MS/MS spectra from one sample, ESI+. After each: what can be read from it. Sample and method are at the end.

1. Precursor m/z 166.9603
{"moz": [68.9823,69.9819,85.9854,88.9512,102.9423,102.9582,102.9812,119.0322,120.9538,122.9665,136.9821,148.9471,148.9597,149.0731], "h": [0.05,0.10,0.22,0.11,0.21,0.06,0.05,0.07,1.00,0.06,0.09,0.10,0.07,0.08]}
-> Likely inorganic or metal-containing ion. RT = 3.0 min

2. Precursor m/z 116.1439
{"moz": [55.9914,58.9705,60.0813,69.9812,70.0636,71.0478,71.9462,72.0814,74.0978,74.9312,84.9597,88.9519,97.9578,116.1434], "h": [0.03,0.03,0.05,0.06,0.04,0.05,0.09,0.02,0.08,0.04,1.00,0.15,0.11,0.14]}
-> Ion formula probably C7H18N+. The call may need more than this one scan. Much of the strong signal is not assigned to this ion. RT = 3.2 min

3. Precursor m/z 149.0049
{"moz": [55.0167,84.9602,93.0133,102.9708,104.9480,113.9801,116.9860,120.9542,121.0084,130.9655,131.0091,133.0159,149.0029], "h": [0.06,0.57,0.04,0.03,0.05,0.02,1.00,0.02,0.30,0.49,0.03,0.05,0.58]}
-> Likely inorganic or metal-containing ion. RT = 3.1 min

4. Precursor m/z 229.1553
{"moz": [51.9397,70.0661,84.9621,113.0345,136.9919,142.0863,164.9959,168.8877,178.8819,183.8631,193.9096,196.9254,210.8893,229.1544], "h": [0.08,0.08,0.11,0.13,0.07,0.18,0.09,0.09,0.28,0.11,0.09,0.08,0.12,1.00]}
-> Ion formula probably C11H21N2O3+. The call may need more than this one scan. RT = 3.3 min

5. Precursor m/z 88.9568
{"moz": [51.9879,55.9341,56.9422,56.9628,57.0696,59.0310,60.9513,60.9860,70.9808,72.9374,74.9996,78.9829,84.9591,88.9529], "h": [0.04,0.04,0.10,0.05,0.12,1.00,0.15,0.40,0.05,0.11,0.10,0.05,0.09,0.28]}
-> Likely inorganic or metal-containing ion. RT = 3.2 min

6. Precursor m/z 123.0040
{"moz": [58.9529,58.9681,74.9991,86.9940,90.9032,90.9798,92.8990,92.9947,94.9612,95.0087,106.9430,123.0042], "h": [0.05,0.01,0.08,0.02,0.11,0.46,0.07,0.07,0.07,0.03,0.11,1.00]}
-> Likely inorganic or metal-containing ion. RT = 3.0 min

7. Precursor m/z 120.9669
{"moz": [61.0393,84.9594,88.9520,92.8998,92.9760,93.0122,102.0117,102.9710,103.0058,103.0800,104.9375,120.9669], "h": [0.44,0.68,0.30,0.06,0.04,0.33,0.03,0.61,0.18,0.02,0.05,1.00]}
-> Likely inorganic or metal-containing ion. RT = 3.4 min

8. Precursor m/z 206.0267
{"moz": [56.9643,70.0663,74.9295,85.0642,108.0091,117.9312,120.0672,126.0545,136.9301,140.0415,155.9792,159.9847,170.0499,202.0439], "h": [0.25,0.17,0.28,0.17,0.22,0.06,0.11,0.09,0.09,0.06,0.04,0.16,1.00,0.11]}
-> Mass differences fit HCl to 170.0499, C2H6O to 159.9847. RT = 3.0 min

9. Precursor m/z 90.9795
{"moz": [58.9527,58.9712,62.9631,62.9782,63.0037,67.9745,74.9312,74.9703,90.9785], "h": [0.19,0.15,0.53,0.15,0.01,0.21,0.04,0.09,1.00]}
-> Likely inorganic or metal-containing ion. RT = 3.0 min

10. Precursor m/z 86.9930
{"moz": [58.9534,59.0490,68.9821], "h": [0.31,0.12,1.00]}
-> Likely inorganic or metal-containing ion. This scan alone may not settle the call. RT = 3.4 min

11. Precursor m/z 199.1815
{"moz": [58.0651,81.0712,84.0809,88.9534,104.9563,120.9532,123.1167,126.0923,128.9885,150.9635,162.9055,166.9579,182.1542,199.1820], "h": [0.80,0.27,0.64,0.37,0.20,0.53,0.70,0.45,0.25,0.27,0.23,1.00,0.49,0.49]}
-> Composition C11H23N2O+; not identified further. Much of the strong signal is not assigned to this ion. RT = 3.4 min

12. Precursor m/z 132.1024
{"moz": [55.9350,56.9425,58.0664,68.9822,72.0788,84.9597,85.9612,86.0966,87.0460,87.1001,90.0538,99.9352,100.9309,115.0406], "h": [0.08,0.13,0.08,0.27,0.07,0.18,0.06,1.00,0.07,0.11,0.07,0.08,0.06,0.22], "ion": ["","","","","","","","C5H12N+ loss of CH2O2","","","","","",""]}
-> C6H14NO2+; most likely C6H13NO2 as [M+H]+. No structure assigned. RT = 3.3 min.
Possible structures for C6H13NO2 [M+H]+ (probability): Leucine, CC(C)CC(N)C(=O)O 0.06; Isoleucine, CCC(C)C(N)C(=O)O 0.05; Norleucine, CCCCC(N)C(=O)O 0.03; none of these 0.86

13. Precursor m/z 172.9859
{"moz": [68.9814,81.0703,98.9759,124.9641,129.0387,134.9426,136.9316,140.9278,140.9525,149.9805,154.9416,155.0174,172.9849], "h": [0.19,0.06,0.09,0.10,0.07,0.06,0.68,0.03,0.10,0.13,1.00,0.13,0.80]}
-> Likely inorganic or metal-containing ion. RT = 3.1 min

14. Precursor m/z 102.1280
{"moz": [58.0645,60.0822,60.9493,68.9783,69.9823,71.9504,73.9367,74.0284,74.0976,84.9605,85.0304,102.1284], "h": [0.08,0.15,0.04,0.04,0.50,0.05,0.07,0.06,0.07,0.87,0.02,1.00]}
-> Composition C6H16N+; not identified further. Much of the strong signal is not assigned to this ion. RT = 3.0 min

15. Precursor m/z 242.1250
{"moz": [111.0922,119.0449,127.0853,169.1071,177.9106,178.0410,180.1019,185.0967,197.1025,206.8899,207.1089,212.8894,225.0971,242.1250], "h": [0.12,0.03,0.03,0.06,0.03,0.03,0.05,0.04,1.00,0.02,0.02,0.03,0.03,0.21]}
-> Mass differences fit CH3NO to 197.1025. Candidate ion formulas, none certain: C8H20NO7+, score 0.11. RT = 3.0 min

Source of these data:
Source: Mus musculus
MS platform: 6545 Q-TOF LC/MS
Treatment: ARDS, LPS
Latitude and longitude as deposited: 40.00 N, 83.02 W
Extract: chloroform-methanol-water (1:3:1)
Material: bronchoalveolar lavage fluid
Health: ARDS
Dataset: Untargeted metabolomics of mice BALF (treatment of ARDS with EVs) (POS mode 1E4 1E3)
Tags: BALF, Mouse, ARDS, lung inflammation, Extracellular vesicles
